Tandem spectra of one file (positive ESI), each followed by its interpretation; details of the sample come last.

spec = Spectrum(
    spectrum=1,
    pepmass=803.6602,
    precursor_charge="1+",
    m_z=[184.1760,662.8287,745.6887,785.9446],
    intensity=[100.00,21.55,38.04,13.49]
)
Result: Best ion formula, uncertain: C45H92N2O7P+. This scan alone may not settle the call. Much of the strong signal is not assigned to this ion. Observed at 57.2 min.

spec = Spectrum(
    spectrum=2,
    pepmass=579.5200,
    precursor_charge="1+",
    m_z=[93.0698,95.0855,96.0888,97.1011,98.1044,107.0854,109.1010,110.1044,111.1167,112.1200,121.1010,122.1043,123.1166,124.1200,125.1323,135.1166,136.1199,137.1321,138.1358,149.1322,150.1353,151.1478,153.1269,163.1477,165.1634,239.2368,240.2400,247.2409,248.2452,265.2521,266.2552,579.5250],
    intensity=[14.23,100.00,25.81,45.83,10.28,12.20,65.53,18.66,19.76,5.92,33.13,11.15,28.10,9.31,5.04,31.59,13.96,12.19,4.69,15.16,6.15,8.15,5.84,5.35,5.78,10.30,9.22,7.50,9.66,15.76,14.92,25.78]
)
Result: Low-mass fragments fit 165.1634 C12H21+, 163.1477 C12H19+, 153.1269 C10H17O+, 151.1478 C11H19+, 149.1322 C11H17+, 137.1321 C10H17+, 135.1166 C10H15+, 125.1323 C9H17+, 123.1166 C9H15+, 121.1010 C9H13+, 111.1167 C8H15+, 109.1010 C8H13+, 107.0854 C8H11+, 97.1011 C7H13+, 95.0855 C7H11+, 93.0698 C7H9+. No formula scored well. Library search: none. Observed at 56.9 min.

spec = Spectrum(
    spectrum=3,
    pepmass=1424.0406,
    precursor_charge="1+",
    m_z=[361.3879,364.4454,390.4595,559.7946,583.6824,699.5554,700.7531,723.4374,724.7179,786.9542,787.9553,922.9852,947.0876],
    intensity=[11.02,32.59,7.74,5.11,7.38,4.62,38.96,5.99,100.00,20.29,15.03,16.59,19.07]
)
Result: Best ion formula, uncertain: C80H149N2O14P2+. Another ion of the same compound would help confirm this. Much of the strong signal is not assigned to this ion. Observed at 56.7 min.

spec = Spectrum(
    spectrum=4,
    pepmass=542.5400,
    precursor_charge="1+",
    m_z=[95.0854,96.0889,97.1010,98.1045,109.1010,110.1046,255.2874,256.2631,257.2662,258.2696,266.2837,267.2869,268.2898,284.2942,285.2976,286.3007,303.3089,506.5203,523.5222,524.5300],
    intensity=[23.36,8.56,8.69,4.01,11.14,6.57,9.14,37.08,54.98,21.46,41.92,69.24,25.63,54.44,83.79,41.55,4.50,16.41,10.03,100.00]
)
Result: Mass differences fit H2O to 524.5300, 2 H2O to 506.5203. Low-mass fragments fit 109.1010 C8H13+, 97.1010 C7H13+, 95.0854 C7H11+. No formula scored well. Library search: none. Observed at 57.7 min.

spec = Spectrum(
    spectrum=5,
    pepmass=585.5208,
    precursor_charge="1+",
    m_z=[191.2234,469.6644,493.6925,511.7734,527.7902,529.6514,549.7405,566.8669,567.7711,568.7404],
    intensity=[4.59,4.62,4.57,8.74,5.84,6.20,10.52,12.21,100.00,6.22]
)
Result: Reads as inorganic or metal-containing ion. Estimated probability 0.65. Observed at 56.9 min.

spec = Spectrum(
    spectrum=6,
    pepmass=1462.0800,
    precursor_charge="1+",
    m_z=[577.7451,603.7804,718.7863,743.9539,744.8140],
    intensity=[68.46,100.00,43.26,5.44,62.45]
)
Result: Best ion formula, uncertain: C78H156N2NaO16P2+. Another ion of the same compound would help confirm this. Much of the strong signal is not assigned to this ion. Observed at 57.0 min.

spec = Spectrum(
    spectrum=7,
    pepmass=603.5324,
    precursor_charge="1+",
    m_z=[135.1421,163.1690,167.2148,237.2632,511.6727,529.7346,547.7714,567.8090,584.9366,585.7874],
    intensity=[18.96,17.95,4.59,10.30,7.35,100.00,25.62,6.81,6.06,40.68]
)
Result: Best ion formula, uncertain: C39H71O4+. Observed at 56.9 min.

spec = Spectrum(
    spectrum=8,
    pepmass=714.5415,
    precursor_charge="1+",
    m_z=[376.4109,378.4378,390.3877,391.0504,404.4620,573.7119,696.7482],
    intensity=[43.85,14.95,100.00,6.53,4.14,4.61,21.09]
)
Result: The ion is C40H77NO7P+. This scan alone may not settle the call. Observed at 57.4 min.

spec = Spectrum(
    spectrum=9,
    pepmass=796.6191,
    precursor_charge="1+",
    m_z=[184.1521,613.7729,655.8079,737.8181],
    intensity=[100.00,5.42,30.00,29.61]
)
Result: Best ion formula, uncertain: C46H87NO7P+. Much of the strong signal is not assigned to this ion. Observed at 57.5 min.

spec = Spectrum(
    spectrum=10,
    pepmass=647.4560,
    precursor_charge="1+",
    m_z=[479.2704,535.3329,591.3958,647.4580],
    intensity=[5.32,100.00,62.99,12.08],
    ion=["C30H40O3P+","C34H48O3P+","C38H56O3P+","precursor"]
)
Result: Likely Irgafos 168, CC(C)(C)c1ccc(OP(Oc2ccc(C(C)(C)C)cc2C(C)(C)C)Oc2ccc(C(C)(C)C)cc2C(C)(C)C)c(C(C)(C)C)c1 (C42H63O3P, [M+H]+). Class: Benzene and substituted derivatives. Estimated probability 0.83. Observed at 57.1 min.
Structure candidates for C42H63O3P [M+H]+, most likely first: Irgafos 168, CC(C)(C)c1ccc(OP(Oc2ccc(C(C)(C)C)cc2C(C)(C)C)Oc2ccc(C(C)(C)C)cc2C(C)(C)C)c(C(C)(C)C)c1 0.83; not listed 0.17

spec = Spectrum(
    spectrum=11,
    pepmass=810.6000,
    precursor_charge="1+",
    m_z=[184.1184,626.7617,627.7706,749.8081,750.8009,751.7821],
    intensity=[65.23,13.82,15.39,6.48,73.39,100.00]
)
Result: Best ion formula, uncertain: C46H85NO8P+. This scan alone may not settle the call. Much of the strong signal is not assigned to this ion. Observed at 56.8 min.

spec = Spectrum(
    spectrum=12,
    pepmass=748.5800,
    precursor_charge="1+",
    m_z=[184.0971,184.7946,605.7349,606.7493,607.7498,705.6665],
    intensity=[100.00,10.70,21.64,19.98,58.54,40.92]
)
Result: Best ion formula, uncertain: C41H83NO8P+. This scan alone may not settle the call. Much of the strong signal is not assigned to this ion. Observed at 57.4 min.

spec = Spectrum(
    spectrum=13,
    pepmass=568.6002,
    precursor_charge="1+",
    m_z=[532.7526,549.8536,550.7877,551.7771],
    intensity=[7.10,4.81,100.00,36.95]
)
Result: Reads as inorganic or metal-containing ion. This scan alone may not settle the call. Estimated probability 0.78. Observed at 57.6 min.

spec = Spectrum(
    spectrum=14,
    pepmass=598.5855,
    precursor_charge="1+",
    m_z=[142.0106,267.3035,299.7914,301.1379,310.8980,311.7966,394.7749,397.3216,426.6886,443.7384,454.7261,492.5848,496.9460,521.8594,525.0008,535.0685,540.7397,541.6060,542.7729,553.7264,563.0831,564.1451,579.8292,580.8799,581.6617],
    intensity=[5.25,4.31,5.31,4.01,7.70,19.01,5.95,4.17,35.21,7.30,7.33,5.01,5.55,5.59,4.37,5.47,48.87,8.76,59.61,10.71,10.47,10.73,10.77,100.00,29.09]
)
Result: Reads as inorganic or metal-containing ion. Estimated probability 0.65. Observed at 57.7 min.

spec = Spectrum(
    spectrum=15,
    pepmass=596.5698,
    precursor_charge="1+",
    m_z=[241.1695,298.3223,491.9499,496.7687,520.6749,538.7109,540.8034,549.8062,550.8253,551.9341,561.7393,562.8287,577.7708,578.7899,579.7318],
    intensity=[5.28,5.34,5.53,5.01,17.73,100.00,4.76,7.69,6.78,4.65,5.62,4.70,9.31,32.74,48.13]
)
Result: Reads as inorganic or metal-containing ion. Estimated probability 0.65. Observed at 56.7 min.

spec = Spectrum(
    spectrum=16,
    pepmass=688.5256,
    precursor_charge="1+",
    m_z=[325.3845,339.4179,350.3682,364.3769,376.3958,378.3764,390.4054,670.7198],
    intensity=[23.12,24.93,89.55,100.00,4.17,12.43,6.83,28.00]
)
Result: The ion is C38H75NO7P+. This scan alone may not settle the call. Much of the strong signal is not assigned to this ion. Observed at 57.1 min.

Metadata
Organism: Homo sapiens
Acquired on: LTQ Orbitrap Velos
Preparation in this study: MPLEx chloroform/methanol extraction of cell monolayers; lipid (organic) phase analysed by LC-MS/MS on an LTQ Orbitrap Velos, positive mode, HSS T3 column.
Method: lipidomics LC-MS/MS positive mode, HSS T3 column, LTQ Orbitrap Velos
Time: 36 h
Treatment: icMERS-CoV infection
Material: primary human airway epithelial cells
Dataset: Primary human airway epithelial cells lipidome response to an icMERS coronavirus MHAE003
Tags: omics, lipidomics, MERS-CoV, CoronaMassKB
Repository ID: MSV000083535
